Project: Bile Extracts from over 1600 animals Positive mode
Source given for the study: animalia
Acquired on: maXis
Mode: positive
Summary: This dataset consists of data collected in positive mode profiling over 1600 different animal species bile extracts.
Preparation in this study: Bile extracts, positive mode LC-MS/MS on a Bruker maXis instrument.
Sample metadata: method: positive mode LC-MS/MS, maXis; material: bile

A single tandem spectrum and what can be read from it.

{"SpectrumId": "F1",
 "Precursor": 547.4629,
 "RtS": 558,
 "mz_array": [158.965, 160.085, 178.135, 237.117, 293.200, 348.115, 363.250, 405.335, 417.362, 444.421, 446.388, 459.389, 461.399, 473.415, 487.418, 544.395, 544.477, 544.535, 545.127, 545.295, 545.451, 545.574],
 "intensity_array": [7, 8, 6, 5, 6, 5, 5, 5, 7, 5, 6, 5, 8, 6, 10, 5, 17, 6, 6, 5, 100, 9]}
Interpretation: Ranked ion formulas (unconfirmed): C30H63N2O6+ (score 0.09, explains 63%).
